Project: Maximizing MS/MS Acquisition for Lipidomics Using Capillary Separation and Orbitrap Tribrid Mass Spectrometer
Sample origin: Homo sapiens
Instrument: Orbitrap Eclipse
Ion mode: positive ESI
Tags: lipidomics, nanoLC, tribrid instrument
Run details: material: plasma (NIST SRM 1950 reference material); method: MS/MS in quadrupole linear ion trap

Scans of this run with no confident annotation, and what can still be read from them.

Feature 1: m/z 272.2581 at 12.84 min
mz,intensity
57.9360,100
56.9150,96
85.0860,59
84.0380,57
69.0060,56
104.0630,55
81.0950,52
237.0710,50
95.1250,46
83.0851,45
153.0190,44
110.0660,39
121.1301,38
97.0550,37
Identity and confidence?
Tentative composition C16H34NO2+. Much of the strong signal is not assigned to this ion.

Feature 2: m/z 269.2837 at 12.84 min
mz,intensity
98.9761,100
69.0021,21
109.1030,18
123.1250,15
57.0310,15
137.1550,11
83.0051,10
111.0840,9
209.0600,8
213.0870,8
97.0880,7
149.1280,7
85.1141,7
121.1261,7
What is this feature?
No annotation.

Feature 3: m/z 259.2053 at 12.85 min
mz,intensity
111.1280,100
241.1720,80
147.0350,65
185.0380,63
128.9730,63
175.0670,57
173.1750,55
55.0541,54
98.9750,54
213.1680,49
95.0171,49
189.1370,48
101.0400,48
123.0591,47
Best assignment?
Unknown.

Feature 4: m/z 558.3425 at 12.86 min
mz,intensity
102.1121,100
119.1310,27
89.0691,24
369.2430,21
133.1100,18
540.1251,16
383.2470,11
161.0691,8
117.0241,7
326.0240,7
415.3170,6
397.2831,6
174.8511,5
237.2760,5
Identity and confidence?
Tentative composition C32H48NO7+. Much of the strong signal is not assigned to this ion.

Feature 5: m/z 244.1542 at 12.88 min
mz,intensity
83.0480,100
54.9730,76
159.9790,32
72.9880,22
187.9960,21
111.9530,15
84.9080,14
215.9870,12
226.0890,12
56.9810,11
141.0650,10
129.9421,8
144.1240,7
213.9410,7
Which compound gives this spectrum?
No annotation.

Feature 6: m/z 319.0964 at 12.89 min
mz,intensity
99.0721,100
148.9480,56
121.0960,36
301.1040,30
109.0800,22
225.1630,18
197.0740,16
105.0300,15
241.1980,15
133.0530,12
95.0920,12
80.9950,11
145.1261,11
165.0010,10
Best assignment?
No confident match or formula.

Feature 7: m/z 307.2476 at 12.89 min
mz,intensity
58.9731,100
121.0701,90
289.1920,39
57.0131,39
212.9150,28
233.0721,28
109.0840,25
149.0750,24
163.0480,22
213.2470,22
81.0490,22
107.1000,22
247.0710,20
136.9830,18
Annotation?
Not annotated.

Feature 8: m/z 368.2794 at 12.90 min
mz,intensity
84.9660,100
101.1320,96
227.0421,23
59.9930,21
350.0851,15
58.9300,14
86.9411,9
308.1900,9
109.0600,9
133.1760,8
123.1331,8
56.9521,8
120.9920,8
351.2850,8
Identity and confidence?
Tentative composition C21H38NO4+.

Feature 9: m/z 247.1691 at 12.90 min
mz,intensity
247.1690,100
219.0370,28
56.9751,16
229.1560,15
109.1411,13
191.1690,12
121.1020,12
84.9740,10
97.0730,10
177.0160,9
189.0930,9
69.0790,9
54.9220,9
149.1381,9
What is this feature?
No annotation.

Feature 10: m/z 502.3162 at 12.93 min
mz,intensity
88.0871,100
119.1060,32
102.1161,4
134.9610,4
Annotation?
Unassigned.

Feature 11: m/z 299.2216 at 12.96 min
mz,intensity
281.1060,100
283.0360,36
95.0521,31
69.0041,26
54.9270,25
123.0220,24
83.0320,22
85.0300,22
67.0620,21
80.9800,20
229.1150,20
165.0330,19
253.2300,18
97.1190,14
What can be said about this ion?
Unassigned.

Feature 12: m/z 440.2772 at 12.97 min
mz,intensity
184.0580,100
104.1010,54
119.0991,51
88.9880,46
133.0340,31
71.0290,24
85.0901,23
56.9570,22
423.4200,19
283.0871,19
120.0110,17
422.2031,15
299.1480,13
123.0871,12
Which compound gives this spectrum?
Tentative composition C20H43NO7P+.

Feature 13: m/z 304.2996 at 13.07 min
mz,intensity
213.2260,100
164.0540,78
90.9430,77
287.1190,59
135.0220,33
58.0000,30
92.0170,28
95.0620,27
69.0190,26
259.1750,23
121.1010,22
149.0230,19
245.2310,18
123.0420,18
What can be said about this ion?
Not annotated.

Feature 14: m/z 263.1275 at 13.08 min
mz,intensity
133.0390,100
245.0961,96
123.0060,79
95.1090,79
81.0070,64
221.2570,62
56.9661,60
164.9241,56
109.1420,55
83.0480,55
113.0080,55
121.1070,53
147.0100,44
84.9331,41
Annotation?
Tentative composition C15H19O4+. This ion alone may not settle the call. Much of the strong signal is not assigned to this ion.

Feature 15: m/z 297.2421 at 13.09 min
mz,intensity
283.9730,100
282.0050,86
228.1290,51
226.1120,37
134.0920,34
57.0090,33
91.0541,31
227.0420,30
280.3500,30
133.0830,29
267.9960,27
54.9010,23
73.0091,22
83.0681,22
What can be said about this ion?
Not annotated.

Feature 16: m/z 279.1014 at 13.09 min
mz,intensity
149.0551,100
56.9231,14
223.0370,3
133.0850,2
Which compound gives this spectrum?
Ranked ion formulas (unconfirmed): C10H19N2O5S+ (score 0.16, explains 44%).

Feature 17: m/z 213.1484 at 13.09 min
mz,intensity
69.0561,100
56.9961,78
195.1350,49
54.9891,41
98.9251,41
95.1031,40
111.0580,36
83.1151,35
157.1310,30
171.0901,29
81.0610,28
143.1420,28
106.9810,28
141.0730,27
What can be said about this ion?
Tentative composition C12H21O3+.

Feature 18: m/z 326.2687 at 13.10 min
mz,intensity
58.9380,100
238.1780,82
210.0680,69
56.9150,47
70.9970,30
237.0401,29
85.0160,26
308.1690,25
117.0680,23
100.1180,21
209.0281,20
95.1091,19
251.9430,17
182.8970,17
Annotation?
Tentative composition C19H36NO3+. Much of the strong signal is not assigned to this ion.

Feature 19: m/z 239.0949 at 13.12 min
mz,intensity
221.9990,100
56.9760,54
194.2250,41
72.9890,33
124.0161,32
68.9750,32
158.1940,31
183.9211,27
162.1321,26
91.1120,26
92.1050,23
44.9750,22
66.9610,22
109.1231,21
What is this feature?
Unknown.

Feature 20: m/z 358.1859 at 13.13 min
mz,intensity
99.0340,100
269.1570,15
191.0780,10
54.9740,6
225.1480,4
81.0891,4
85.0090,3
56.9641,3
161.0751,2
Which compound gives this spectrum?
Tentative composition C17H28NO7+. A better scan would help confirm this. Much of the strong signal is not assigned to this ion.

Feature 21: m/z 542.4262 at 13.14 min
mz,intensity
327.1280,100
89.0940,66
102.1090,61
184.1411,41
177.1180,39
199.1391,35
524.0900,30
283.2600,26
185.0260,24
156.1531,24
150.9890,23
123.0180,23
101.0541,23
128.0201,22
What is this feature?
No confident match or formula.

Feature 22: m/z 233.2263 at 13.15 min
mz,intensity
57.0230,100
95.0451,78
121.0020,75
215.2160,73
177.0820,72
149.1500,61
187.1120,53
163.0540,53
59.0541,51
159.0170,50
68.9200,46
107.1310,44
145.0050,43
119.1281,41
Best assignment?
Neutral losses: H2O to 215.2160.

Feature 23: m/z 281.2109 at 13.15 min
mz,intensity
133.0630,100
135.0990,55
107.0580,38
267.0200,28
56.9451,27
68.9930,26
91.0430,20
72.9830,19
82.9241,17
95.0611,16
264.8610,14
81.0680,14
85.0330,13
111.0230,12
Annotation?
Tentative composition C17H29O3+. Much of the strong signal is not assigned to this ion.

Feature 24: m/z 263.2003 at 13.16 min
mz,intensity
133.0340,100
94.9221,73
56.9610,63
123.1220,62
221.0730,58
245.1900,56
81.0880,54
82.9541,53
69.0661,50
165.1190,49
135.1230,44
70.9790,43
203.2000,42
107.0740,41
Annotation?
Tentative composition C17H27O2+. Much of the strong signal is not assigned to this ion.

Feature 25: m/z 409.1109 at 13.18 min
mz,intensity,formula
229.0470,100,C11H10NaO4+
271.0270,84,
391.1930,9,
349.3100,8,
381.0850,6,
57.0210,5,
143.0570,5,
84.9851,5,
133.0470,5,
317.2460,4,
121.1100,4,
289.1730,4,
235.1860,4,
165.0740,3,
Identity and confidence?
Tentative composition C17H22NaO10+. Estimated probability 0.54.

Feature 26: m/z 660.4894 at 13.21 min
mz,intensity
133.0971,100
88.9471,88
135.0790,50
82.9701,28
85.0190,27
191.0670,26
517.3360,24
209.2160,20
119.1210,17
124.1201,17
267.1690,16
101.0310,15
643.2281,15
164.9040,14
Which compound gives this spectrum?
Not annotated.

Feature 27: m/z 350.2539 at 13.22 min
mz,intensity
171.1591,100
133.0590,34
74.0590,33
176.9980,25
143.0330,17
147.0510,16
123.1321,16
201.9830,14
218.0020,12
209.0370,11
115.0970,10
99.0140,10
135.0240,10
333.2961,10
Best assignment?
No annotation.

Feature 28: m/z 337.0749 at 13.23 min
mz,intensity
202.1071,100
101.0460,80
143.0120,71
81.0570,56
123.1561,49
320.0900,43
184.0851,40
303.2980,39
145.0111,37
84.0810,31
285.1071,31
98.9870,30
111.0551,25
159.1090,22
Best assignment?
No confident match or formula.

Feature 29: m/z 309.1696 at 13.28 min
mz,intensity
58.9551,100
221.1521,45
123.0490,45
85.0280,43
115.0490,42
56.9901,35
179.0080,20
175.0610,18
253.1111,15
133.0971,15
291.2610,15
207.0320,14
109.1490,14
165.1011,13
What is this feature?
Unknown.
